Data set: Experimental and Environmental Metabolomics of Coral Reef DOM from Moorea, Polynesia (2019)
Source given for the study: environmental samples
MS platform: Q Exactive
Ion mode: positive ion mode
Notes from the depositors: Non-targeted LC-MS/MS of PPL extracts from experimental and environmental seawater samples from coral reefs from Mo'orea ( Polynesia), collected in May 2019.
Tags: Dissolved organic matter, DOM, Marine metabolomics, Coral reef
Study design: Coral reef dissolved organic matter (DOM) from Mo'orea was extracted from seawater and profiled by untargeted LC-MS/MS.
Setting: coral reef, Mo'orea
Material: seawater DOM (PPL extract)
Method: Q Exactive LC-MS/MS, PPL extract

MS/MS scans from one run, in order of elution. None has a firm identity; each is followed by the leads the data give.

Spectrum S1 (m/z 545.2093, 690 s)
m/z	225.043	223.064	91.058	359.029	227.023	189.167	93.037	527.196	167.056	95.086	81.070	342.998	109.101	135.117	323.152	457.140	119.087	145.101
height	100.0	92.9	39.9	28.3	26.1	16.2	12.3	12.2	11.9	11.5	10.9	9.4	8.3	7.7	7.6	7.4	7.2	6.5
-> Fragments with one fitting formula: 145.101 C11H13+, 135.117 C10H15+, 109.101 C8H13+, 95.086 C7H11+, 81.070 C6H9+. No confident formula. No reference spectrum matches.

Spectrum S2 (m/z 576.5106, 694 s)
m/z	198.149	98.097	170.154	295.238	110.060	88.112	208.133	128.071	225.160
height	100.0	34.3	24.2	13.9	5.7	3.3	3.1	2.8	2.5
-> Tentative formulas, best first: C35H66N3O3+, score 0.78. If right, neutral C35H65N3O3, [M+H]+. Under C35H66N3O3+: main product ions: 295.238 C17H31N2O2+, 198.149 C11H20NO2+, 170.154 C10H20NO+, 98.097 C6H12N+. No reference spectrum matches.

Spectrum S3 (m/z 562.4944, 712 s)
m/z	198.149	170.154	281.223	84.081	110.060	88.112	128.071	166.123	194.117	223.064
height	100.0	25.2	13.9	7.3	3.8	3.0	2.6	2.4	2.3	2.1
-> Tentative formulas, best first: C34H64N3O3+, score 0.81. If right, neutral C34H63N3O3, [M+H]+. Under C34H64N3O3+: main product ions: 198.149 C11H20NO2+, 170.154 C10H20NO+. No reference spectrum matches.
